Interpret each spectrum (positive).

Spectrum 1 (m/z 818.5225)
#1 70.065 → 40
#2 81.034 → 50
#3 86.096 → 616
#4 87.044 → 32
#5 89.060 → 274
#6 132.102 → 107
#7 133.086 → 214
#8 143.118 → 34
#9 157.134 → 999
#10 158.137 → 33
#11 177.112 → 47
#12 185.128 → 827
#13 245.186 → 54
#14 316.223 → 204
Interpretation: By mass alone: 157.134 C8H17N2O+, 133.086 C6H13O3+, 132.102 C6H14NO2+, 89.060 C4H9O2+, 86.096 C5H12N+, 81.034 C5H5O+. Commonly read as 133.086 (polyethylene glycol unit), 89.060 (polyethylene glycol unit), 86.096 (leucine or isoleucine immonium), though other structures fit. RT = 172 s

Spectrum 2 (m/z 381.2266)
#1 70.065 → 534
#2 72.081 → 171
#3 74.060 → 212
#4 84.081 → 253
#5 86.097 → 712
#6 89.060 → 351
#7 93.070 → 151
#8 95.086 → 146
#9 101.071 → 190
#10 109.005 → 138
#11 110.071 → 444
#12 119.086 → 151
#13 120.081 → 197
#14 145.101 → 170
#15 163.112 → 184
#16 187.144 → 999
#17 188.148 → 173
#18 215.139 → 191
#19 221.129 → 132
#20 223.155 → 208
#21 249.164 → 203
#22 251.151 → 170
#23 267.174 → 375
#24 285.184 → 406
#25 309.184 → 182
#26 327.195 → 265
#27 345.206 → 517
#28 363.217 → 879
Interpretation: Neutral losses: H2O to 363.217, 2 H2O to 345.206, 3 H2O to 327.195. By mass alone: 163.112 C11H15O+, 145.101 C11H13+, 120.081 C8H10N+, 119.086 C9H11+, 110.071 C5H8N3+, 101.071 C4H9N2O+, 95.086 C7H11+, 93.070 C7H9+, 89.060 C4H9O2+, 86.097 C5H12N+, 84.081 C5H10N+, 74.060 C3H8NO+, 72.081 C4H10N+, 70.065 C4H8N+. Commonly read as 120.081 (phenylalanine immonium), 110.071 (histidine immonium), 89.060 (polyethylene glycol unit), though other structures fit. RT = 178 s

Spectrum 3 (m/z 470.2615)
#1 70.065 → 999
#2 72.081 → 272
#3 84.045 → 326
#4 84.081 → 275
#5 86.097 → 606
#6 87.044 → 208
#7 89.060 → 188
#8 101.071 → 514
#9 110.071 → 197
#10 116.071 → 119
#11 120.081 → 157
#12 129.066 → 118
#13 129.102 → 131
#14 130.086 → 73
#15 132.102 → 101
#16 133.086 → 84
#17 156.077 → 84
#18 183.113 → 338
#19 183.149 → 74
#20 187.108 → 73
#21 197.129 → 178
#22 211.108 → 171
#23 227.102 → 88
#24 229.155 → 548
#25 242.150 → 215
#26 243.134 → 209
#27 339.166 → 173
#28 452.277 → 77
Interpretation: Ion formula probably C21H36N5O7+. Confidence 0.56. RT = 180 s.
Assigned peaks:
  70.065 = C4H8N+
  72.081 = C4H10N+
  84.045 = C4H6NO+
  84.081 = C5H10N+
  86.097 = C5H12N+
  87.044 = C4H7O2+
  89.060 = C4H9O2+
  101.071 = C4H9N2O+
  110.071 = C5H8N3+
  116.071 = C5H10NO2+
  120.081 = C8H10N+
  129.066 = C5H9N2O2+
  129.102 = C6H13N2O+
  130.086 = C6H12NO2+
  132.102 = C6H14NO2+
  133.086 = C6H13O3+
  156.077 = C6H10N3O2+
  183.113 = C9H15N2O2+
  183.149 = C10H19N2O+
  187.108 = C8H15N2O3+
  197.129 = C10H17N2O2+
  211.108 = C10H15N2O3+
  227.102 = C10H15N2O4+
  229.155 = C11H21N2O3+
  242.150 = C11H20N3O3+
  243.134 = C11H19N2O4+
  339.166 = C15H23N4O5+ (loss of C6H13NO2)

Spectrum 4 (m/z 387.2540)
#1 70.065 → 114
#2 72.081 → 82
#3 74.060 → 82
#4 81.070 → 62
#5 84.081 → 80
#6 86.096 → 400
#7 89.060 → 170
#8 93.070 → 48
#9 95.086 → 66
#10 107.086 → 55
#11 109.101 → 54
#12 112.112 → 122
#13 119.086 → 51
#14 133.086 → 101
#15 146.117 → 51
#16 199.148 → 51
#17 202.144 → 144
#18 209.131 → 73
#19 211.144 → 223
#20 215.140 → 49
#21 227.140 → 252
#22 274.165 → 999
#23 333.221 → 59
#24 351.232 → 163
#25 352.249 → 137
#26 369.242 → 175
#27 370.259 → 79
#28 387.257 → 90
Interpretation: Neutral losses: 2 H2O to 351.232. By mass alone: 133.086 C6H13O3+, 119.086 C9H11+, 112.112 C7H14N+, 109.101 C8H13+, 107.086 C8H11+, 95.086 C7H11+, 89.060 C4H9O2+, 86.096 C5H12N+, 84.081 C5H10N+, 81.070 C6H9+, 74.060 C3H8NO+, 72.081 C4H10N+, 70.065 C4H8N+. Commonly read as 89.060 (polyethylene glycol unit), 86.096 (leucine or isoleucine immonium), though other structures fit. RT = 209 s

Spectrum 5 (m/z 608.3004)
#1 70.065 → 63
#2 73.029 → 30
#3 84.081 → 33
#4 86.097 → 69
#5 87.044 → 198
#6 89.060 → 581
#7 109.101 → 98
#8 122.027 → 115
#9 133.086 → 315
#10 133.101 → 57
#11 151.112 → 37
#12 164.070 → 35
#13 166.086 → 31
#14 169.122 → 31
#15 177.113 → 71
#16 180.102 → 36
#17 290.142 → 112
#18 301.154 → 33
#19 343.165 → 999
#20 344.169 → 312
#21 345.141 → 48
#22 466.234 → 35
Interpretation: By mass alone: 133.101 C10H13+, 133.086 C6H13O3+, 109.101 C8H13+, 89.060 C4H9O2+, 87.044 C4H7O2+, 86.097 C5H12N+, 70.065 C4H8N+. Commonly read as 133.086 (polyethylene glycol unit), 89.060 (polyethylene glycol unit), though other structures fit. RT = 218 s

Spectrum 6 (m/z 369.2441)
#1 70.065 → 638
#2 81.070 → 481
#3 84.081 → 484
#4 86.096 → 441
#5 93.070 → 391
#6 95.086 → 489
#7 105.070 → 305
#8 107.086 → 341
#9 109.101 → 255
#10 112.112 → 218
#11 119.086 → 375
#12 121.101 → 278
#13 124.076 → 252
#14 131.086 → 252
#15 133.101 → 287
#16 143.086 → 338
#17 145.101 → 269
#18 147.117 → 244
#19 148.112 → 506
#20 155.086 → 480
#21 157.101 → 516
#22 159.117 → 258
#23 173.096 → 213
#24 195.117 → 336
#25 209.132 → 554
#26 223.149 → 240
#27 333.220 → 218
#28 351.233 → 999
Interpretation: Neutral losses: H2O to 351.233. By mass alone: 159.117 C12H15+, 157.101 C12H13+, 155.086 C12H11+, 148.112 C10H14N+, 147.117 C11H15+, 145.101 C11H13+, 143.086 C11H11+, 133.101 C10H13+, 131.086 C10H11+, 124.076 C7H10NO+, 121.101 C9H13+, 119.086 C9H11+, 112.112 C7H14N+, 109.101 C8H13+, 107.086 C8H11+, 105.070 C8H9+, 95.086 C7H11+, 93.070 C7H9+, 86.096 C5H12N+, 84.081 C5H10N+, 81.070 C6H9+, 70.065 C4H8N+. Commonly read as 86.096 (leucine or isoleucine immonium), 84.081 (lysine or pipecolate immonium), 70.065 (proline immonium), though other structures fit. RT = 220 s

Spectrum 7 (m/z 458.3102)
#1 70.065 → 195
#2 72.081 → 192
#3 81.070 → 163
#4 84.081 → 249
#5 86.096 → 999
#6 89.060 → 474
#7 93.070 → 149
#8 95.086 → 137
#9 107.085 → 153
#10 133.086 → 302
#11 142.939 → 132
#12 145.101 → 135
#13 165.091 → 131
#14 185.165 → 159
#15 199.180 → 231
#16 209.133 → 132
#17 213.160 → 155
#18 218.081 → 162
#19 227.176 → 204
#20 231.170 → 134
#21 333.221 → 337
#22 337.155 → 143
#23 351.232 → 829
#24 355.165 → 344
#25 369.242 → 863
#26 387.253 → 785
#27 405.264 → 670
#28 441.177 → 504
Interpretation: Ion formula probably C24H44NO7+. Class: Steroids and steroid derivatives. Confidence 0.79. RT = 222 s.
Assigned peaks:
  81.070 = C6H9+
  93.070 = C7H9+
  95.086 = C7H11+
  107.085 = C8H11+
  145.101 = C11H13+
  165.091 = C10H13O2+
  209.133 = C16H17+
  218.081 = C12H12NO3+
  369.242 = C24H33O3+ (loss of H11NO4)
  387.253 = C24H35O4+ (loss of H9NO3)
  405.264 = C24H37O5+ (loss of 2 H2O + NH3)

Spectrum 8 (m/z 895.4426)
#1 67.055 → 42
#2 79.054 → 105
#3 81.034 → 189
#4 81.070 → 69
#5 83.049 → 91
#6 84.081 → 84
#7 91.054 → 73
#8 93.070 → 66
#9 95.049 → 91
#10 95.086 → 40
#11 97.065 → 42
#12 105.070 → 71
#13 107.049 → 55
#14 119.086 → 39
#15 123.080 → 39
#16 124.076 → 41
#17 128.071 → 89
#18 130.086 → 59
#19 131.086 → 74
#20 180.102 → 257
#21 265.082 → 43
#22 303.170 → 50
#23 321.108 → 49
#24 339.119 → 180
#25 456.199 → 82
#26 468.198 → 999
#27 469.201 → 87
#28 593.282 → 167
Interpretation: By mass alone: 131.086 C10H11+, 130.086 C6H12NO2+, 128.071 C6H10NO2+, 107.049 C7H7O+, 105.070 C8H9+, 95.049 C6H7O+, 93.070 C7H9+, 91.054 C7H7+, 84.081 C5H10N+, 83.049 C5H7O+, 81.070 C6H9+, 81.034 C5H5O+, 79.054 C6H7+. RT = 224 s

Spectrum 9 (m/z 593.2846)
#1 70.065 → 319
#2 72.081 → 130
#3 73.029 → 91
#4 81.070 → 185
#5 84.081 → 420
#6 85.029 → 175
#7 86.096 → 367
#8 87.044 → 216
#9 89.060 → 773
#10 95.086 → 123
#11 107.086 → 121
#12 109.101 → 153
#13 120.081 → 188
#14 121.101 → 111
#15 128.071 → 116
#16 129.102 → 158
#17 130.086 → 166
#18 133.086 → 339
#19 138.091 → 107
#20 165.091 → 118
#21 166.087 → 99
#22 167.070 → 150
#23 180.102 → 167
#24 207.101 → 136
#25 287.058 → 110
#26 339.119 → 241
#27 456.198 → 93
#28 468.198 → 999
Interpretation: By mass alone: 138.091 C8H12NO+, 133.086 C6H13O3+, 129.102 C6H13N2O+, 128.071 C6H10NO2+, 121.101 C9H13+, 120.081 C8H10N+, 109.101 C8H13+, 107.086 C8H11+, 95.086 C7H11+, 89.060 C4H9O2+, 87.044 C4H7O2+, 86.096 C5H12N+, 85.029 C4H5O2+, 84.081 C5H10N+, 81.070 C6H9+, 73.029 C3H5O2+, 72.081 C4H10N+, 70.065 C4H8N+. Commonly read as 133.086 (polyethylene glycol unit), 120.081 (phenylalanine immonium), 89.060 (polyethylene glycol unit), though other structures fit. RT = 227 s

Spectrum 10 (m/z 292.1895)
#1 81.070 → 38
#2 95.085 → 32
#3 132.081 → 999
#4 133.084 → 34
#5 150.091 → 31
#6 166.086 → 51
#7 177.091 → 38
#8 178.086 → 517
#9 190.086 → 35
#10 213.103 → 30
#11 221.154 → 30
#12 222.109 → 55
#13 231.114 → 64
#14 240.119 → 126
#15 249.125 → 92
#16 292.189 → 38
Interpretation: Ion formula probably C17H26NO3+. Confidence 0.56. RT = 229 s.
Assigned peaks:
  132.081 = C9H10N+ (loss of C8H16O3)
  166.086 = C9H12NO2+ (loss of C8H14O)
  178.086 = C10H12NO2+ (loss of C7H14O)
  292.189 = C17H26NO3+ (precursor)

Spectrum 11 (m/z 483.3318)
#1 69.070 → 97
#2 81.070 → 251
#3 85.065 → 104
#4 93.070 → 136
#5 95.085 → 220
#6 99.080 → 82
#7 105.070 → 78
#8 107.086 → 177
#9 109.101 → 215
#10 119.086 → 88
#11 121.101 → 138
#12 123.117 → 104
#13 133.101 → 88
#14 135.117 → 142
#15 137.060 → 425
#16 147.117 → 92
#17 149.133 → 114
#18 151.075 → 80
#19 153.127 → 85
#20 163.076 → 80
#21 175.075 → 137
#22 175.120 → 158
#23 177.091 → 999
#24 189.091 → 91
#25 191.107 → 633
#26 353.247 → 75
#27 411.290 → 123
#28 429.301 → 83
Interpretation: Ion formula probably C27H47O7+. This ion alone may not settle the call. Confidence 0.63. RT = 258 s.
Assigned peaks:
  69.070 = C5H9+
  81.070 = C6H9+
  85.065 = C5H9O+
  93.070 = C7H9+
  95.085 = C7H11+
  99.080 = C6H11O+
  105.070 = C8H9+
  107.086 = C8H11+
  109.101 = C8H13+
  119.086 = C9H11+
  121.101 = C9H13+
  123.117 = C9H15+
  133.101 = C10H13+
  135.117 = C10H15+
  137.060 = C8H9O2+
  147.117 = C11H15+
  149.133 = C11H17+
  151.075 = C9H11O2+
  153.127 = C10H17O+
  163.076 = C10H11O2+
  175.075 = C11H11O2+
  177.091 = C11H13O2+
  189.091 = C12H13O2+
  191.107 = C12H15O2+
  353.247 = C24H33O2+ (loss of C3H14O5)
  411.290 = C27H39O3+ (loss of H8O4)
  429.301 = C27H41O4+ (loss of 3 H2O)

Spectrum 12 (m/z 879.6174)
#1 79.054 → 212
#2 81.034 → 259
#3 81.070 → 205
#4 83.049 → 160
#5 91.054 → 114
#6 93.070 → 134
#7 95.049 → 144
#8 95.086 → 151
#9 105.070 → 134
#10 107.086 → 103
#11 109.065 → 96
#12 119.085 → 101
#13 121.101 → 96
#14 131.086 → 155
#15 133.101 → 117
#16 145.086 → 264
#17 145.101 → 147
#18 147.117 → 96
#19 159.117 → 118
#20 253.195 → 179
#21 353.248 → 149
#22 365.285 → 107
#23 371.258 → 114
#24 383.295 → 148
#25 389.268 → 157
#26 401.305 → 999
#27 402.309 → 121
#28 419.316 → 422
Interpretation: By mass alone: 159.117 C12H15+, 147.117 C11H15+, 145.101 C11H13+, 145.086 C7H13O3+, 133.101 C10H13+, 131.086 C10H11+, 121.101 C9H13+, 119.085 C9H11+, 109.065 C7H9O+, 107.086 C8H11+, 105.070 C8H9+, 95.086 C7H11+, 95.049 C6H7O+, 93.070 C7H9+, 91.054 C7H7+, 83.049 C5H7O+, 81.070 C6H9+, 81.034 C5H5O+, 79.054 C6H7+. RT = 266 s

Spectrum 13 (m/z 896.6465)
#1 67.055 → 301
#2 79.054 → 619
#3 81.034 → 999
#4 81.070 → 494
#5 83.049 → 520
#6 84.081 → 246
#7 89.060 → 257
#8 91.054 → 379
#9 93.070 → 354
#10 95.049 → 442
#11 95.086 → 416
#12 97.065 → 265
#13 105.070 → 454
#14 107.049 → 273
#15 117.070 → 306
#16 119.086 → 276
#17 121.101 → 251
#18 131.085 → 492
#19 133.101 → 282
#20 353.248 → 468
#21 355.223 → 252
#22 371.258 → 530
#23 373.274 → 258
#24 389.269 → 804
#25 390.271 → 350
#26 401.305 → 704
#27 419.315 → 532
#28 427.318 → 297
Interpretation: By mass alone: 133.101 C10H13+, 131.085 C10H11+, 121.101 C9H13+, 119.086 C9H11+, 117.070 C9H9+, 107.049 C7H7O+, 105.070 C8H9+, 97.065 C6H9O+, 95.086 C7H11+, 95.049 C6H7O+, 93.070 C7H9+, 91.054 C7H7+, 89.060 C4H9O2+, 84.081 C5H10N+, 83.049 C5H7O+, 81.070 C6H9+, 81.034 C5H5O+, 79.054 C6H7+, 67.055 C5H7+. Commonly read as 91.054 (benzyl or tropylium), 89.060 (polyethylene glycol unit), 84.081 (lysine or pipecolate immonium), though other structures fit. RT = 266 s

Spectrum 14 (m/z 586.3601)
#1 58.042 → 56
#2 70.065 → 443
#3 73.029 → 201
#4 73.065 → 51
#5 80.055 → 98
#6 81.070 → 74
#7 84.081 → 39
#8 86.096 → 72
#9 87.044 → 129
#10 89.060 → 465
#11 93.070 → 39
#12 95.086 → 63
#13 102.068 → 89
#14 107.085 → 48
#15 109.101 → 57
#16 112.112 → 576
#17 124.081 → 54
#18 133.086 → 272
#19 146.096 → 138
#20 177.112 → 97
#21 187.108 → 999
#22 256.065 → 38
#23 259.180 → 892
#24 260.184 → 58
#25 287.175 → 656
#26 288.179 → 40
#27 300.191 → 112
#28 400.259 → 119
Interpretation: By mass alone: 146.096 C10H12N+, 133.086 C6H13O3+, 112.112 C7H14N+, 109.101 C8H13+, 95.086 C7H11+, 89.060 C4H9O2+, 87.044 C4H7O2+, 86.096 C5H12N+, 81.070 C6H9+, 73.065 C4H9O+, 73.029 C3H5O2+, 70.065 C4H8N+. Commonly read as 133.086 (polyethylene glycol unit), 89.060 (polyethylene glycol unit), 70.065 (proline immonium), though other structures fit. RT = 269 s

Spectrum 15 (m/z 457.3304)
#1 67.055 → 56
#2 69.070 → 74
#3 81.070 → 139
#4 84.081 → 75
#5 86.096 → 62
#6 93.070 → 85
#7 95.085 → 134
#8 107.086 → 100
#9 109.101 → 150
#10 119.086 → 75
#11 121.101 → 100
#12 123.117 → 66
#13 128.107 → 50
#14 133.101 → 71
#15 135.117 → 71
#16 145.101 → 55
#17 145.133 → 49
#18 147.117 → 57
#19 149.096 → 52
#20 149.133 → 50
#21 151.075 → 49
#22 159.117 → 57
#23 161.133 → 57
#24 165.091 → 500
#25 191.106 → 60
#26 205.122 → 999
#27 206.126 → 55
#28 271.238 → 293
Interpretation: C29H45O4+; most likely C29H44O4 as [M+H]+. No structure assigned. Class: Prenol lipids. Confidence 0.80. RT = 275 s.
Structure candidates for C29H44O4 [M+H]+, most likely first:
  0.35 CC(=CCCC(C)=CCCC1(C)CCc2c(C)c(O)c(C)c(C)c2O1)CCC=C(CO)CO
  0.06 CC(=CCCC(C)=CCCC(C)(O)CCc1c(C)c(O)c(C)c(C)c1O)CCC=C1COC1
  0.59 something else
Assigned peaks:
  67.055 = C5H7+
  69.070 = C5H9+
  81.070 = C6H9+
  93.070 = C7H9+
  95.085 = C7H11+
  107.086 = C8H11+
  109.101 = C8H13+
  119.086 = C9H11+
  121.101 = C9H13+
  123.117 = C9H15+
  133.101 = C10H13+
  135.117 = C10H15+
  145.101 = C11H13+
  147.117 = C11H15+
  149.096 = C10H13O+
  149.133 = C11H17+
  151.075 = C9H11O2+
  159.117 = C12H15+
  161.133 = C12H17+
  165.091 = C10H13O2+
  191.106 = C12H15O2+
  205.122 = C13H17O2+

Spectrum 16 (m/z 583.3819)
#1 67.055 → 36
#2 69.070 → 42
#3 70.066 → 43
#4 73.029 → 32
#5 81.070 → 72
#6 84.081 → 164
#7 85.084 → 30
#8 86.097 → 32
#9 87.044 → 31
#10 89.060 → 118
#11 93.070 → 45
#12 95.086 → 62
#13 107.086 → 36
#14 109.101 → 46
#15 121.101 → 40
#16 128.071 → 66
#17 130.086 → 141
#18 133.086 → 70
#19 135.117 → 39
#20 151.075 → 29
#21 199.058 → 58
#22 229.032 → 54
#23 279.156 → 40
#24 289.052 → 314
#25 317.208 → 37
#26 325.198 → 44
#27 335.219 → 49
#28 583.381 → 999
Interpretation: By mass alone: 135.117 C10H15+, 133.086 C6H13O3+, 130.086 C6H12NO2+, 128.071 C6H10NO2+, 121.101 C9H13+, 109.101 C8H13+, 107.086 C8H11+, 95.086 C7H11+, 93.070 C7H9+, 89.060 C4H9O2+, 87.044 C4H7O2+, 86.097 C5H12N+, 84.081 C5H10N+, 81.070 C6H9+, 73.029 C3H5O2+, 70.066 C4H8N+, 69.070 C5H9+, 67.055 C5H7+. Commonly read as 133.086 (polyethylene glycol unit), 89.060 (polyethylene glycol unit), 84.081 (lysine or pipecolate immonium), though other structures fit. RT = 288 s

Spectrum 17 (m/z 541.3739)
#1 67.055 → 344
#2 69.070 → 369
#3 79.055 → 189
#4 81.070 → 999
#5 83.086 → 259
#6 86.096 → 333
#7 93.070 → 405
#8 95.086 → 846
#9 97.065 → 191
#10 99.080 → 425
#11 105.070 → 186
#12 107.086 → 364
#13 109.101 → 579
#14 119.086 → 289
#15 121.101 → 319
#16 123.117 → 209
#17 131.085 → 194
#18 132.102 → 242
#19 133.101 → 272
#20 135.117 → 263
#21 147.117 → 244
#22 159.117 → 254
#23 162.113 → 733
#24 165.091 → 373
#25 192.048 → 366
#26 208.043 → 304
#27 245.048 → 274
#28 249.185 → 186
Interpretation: By mass alone: 162.113 C7H16NO3+, 159.117 C12H15+, 147.117 C11H15+, 135.117 C10H15+, 133.101 C10H13+, 132.102 C6H14NO2+, 131.085 C10H11+, 123.117 C9H15+, 121.101 C9H13+, 119.086 C9H11+, 109.101 C8H13+, 107.086 C8H11+, 105.070 C8H9+, 99.080 C6H11O+, 97.065 C6H9O+, 95.086 C7H11+, 93.070 C7H9+, 86.096 C5H12N+, 83.086 C6H11+, 81.070 C6H9+, 79.055 C6H7+, 69.070 C5H9+, 67.055 C5H7+. Commonly read as 86.096 (leucine or isoleucine immonium), though other structures fit. Candidate ion formulas, none certain: C31H49N4O4+ 0.10. RT = 288 s

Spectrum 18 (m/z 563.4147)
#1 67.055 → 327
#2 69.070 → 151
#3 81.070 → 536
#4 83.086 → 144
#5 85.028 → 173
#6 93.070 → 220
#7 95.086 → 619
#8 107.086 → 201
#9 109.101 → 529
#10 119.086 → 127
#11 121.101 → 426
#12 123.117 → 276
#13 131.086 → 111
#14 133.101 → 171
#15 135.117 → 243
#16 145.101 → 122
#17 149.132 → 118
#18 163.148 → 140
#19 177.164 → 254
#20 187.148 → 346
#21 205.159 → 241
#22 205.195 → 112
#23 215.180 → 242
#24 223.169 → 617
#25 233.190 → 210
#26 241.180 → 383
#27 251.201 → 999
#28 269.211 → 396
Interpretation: Candidate ion formulas, none certain: C30H59O9+ 0.79. Top candidate: [M+H]+ of C30H58O9. Assuming C30H59O9+: fragment formulas: 269.211 C16H29O3+, 251.201 C16H27O2+, 241.180 C14H25O3+, 233.190 C16H25O+, 223.169 C14H23O2+, 215.180 C16H23+, 205.195 C15H25+, 205.159 C14H21O+, 187.148 C14H19+, 177.164 C13H21+, 163.148 C12H19+, 149.132 C11H17+, 145.101 C11H13+, 135.117 C10H15+, 133.101 C10H13+, 131.086 C10H11+, 123.117 C9H15+, 121.101 C9H13+, 119.086 C9H11+, 109.101 C8H13+, 107.086 C8H11+, 95.086 C7H11+, 93.070 C7H9+, 85.028 C4H5O2+, 83.086 C6H11+, 81.070 C6H9+, 69.070 C5H9+, 67.055 C5H7+. RT = 289 s

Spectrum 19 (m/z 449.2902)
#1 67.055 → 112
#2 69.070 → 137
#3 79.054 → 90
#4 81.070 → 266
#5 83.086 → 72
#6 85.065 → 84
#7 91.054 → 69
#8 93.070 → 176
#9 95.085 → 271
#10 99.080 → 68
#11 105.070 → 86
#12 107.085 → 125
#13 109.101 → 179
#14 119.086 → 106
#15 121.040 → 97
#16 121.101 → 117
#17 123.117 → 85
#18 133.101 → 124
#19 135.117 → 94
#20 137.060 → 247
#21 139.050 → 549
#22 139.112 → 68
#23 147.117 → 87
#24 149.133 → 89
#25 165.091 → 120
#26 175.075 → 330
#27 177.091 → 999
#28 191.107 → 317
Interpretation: Ion formula probably C26H41O6+. This scan alone may not settle the call. Confidence 0.81. RT = 292 s.
Assigned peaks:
  67.055 = C5H7+
  69.070 = C5H9+
  79.054 = C6H7+
  81.070 = C6H9+
  83.086 = C6H11+
  85.065 = C5H9O+
  91.054 = C7H7+
  93.070 = C7H9+
  95.085 = C7H11+
  99.080 = C6H11O+
  105.070 = C8H9+
  107.085 = C8H11+
  109.101 = C8H13+
  119.086 = C9H11+
  121.101 = C9H13+
  123.117 = C9H15+
  133.101 = C10H13+
  135.117 = C10H15+
  137.060 = C8H9O2+
  139.112 = C9H15O+
  147.117 = C11H15+
  149.133 = C11H17+
  165.091 = C10H13O2+
  175.075 = C11H11O2+
  177.091 = C11H13O2+
  191.107 = C12H15O2+

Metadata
Organism or sample type: Homo sapiens
Instrument: Q Exactive
Study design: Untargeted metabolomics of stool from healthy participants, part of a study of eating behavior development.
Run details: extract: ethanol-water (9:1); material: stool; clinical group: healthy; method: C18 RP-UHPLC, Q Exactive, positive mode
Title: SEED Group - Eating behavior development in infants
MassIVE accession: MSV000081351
